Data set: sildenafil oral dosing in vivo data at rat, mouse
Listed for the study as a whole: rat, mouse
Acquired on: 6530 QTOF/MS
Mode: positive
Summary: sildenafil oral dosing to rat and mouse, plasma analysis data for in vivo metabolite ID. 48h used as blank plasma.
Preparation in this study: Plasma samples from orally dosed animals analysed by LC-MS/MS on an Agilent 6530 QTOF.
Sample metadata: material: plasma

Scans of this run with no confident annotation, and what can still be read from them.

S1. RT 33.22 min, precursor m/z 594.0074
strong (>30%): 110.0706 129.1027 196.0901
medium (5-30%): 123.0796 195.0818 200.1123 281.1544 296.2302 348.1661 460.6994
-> Small ions: 129.1027 C6H13N2O+, 110.0706 C5H8N3+. Formula: undetermined. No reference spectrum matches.

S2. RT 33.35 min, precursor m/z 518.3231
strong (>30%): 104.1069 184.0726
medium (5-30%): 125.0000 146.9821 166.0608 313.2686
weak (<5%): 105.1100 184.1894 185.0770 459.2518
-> C26H49NO7P+; most likely C26H48NO7P as [M+H]+. No structure assigned. Class: Glycerophospholipids. (p = 0.86).
Assigned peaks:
  104.1069 C5H14NO+
  125.0000 C2H6O4P+
  184.0726 C5H15NO4P+

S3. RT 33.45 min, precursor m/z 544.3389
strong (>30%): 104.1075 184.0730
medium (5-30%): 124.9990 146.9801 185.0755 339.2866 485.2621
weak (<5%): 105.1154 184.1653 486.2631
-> A weak lead: LPC 20:4, C28H50NO7P, [M+H]+. (p = 0.51).
Assigned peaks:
  104.1075 C5H14NO+
  124.9990 C2H6O4P+
  184.0730 C5H15NO4P+

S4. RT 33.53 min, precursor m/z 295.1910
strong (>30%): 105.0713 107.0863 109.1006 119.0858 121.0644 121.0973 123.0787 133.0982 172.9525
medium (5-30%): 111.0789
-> C17H27O4+; most likely C17H26O4 as [M+H]+. No structure assigned.

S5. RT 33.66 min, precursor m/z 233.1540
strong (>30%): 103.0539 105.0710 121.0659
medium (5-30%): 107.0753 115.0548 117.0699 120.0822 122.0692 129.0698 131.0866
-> Small ions: 129.0698 C10H9+, 117.0699 C9H9+, 115.0548 C9H7+, 103.0539 C8H7+. Formula: undetermined. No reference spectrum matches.

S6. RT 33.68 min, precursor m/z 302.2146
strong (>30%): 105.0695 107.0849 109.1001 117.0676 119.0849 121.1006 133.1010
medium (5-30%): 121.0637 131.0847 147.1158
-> Tentative formulas, best first: C16H32NO2S+ (54% of fragment height). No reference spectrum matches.

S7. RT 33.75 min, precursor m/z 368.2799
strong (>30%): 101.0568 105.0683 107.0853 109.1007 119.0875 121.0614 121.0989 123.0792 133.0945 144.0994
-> Ion formula C21H38NO4+; adduct and structure open. Some main peaks are unassigned, so the spectrum may be mixed.

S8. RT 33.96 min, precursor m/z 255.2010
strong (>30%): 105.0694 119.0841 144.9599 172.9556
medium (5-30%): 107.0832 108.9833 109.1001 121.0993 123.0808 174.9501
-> Formula: undetermined. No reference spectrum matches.

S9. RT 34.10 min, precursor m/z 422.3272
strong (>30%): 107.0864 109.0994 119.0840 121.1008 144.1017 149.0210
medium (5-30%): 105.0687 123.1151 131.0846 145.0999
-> Ion formula C25H44NO4+; adduct and structure open. Some main peaks are unassigned, so the spectrum may be mixed.

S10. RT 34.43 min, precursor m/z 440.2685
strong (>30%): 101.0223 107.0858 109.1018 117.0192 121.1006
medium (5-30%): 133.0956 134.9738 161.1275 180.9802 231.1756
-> Small ions: 121.1006 C9H13+, 109.1018 C8H13+, 107.0858 C8H11+. Formula: undetermined. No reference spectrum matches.

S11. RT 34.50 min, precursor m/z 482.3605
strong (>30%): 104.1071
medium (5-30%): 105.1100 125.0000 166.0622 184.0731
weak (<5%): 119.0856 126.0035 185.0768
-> Probably LPC O-16:0, C24H52NO6P, as [M+H]+. (p = 0.90).
Assigned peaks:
  104.1071 C5H14NO+
  125.0000 C2H6O4P+
  166.0622 C5H13NO3P+
  184.0731 C5H15NO4P+

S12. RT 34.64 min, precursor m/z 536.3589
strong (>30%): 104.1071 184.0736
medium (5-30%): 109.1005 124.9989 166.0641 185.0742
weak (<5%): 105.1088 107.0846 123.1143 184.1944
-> Small ions: 109.1005 C8H13+, 104.1071 C5H14NO+. Formula: undetermined. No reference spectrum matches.

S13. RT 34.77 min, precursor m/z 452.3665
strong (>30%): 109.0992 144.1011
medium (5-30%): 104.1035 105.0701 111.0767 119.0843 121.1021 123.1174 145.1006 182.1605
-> Small ions: 145.1006 C11H13+, 123.1174 C9H15+, 121.1021 C9H13+, 105.0701 C8H9+. Formula: undetermined. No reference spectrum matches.

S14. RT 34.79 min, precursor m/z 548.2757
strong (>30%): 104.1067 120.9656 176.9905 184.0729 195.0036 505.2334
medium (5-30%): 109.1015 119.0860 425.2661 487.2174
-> Ion formula probably C27H44NNaO7P+. Class: Glycerophospholipids. (p = 0.71).
Assigned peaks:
  104.1067 C5H14NO+
  109.1015 C8H13+
  119.0860 C9H11+
  195.0036 C3H9NaO6P+
  505.2334 C25H39NaO7P+ loss of C2H5N

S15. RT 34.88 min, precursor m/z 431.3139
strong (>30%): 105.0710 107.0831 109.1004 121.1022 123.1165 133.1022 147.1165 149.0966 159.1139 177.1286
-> Small ions: 149.0966 C10H13O+, 147.1165 C11H15+, 123.1165 C9H15+, 109.1004 C8H13+. Formula: undetermined. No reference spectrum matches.

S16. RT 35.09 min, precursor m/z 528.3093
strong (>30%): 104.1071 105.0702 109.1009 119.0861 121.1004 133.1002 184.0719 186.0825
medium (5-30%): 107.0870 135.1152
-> Ion formula probably C27H47NO7P+.

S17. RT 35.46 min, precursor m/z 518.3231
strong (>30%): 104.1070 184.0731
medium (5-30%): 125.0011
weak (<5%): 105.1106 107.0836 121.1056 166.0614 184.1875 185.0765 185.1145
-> Ion formula probably C24H50NNaO7P+. Another ion of the same compound would help confirm this. (p = 0.66).
Assigned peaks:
  104.1070 C5H14NO+

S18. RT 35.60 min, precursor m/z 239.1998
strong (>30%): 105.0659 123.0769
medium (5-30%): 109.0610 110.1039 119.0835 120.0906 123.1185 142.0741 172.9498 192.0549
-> Formula: undetermined. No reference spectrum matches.

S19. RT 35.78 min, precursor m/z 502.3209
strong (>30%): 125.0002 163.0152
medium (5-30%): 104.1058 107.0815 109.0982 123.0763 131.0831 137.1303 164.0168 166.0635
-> Small ions: 107.0815 C3H11N2O2+. Formula: undetermined. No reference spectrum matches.

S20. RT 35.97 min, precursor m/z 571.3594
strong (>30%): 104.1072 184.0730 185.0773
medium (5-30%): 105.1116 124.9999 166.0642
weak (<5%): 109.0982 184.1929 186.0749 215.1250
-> Probably LPC 22:5, C30H52NO7P, as [M+H]+. The selected precursor is its M+1 isotope peak. (p = 0.89)

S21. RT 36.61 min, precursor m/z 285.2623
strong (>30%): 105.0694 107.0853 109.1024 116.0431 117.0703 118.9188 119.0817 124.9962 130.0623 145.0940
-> Formula: undetermined. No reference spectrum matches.

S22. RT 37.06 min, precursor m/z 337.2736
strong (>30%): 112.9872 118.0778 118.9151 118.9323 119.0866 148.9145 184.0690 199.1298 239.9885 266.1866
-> Ion formula probably C21H37O3+. Some main peaks are unassigned, so the spectrum may be mixed.

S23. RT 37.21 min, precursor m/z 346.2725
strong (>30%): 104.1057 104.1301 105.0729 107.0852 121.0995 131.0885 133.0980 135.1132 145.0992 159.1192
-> Small ions: 135.1132 C5H15N2O2+, 107.0852 C8H11+. Formula: undetermined. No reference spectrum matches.

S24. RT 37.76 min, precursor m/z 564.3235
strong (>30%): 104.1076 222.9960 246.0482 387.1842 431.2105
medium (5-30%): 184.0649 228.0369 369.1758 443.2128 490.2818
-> Small ions: 104.1076 C5H14NO+. Formula: undetermined. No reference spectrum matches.

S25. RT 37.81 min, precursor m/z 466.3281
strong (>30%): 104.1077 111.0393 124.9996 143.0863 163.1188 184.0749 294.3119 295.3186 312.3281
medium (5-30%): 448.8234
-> Ion formula probably C23H49NO6P+. This scan alone may not settle the call.

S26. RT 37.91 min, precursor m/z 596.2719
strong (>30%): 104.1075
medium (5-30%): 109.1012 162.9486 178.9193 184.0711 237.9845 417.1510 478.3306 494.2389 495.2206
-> Small ions: 109.1012 C8H13+, 104.1075 C5H14NO+. Formula: undetermined. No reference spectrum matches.

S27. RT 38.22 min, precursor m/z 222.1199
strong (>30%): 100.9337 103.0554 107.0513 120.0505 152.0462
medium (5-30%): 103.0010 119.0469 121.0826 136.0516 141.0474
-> Formula: undetermined. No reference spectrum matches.

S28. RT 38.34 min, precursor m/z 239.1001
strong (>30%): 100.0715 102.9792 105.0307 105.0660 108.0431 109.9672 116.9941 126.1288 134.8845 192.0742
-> Small ions: 105.0660 C3H9N2O2+. Formula: undetermined. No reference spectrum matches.

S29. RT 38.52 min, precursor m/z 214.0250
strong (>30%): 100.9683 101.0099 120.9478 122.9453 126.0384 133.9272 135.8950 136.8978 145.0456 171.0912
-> Formula: undetermined. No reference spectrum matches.

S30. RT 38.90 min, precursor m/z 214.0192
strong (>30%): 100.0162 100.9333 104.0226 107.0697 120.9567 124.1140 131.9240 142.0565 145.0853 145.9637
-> Formula: undetermined. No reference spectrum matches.
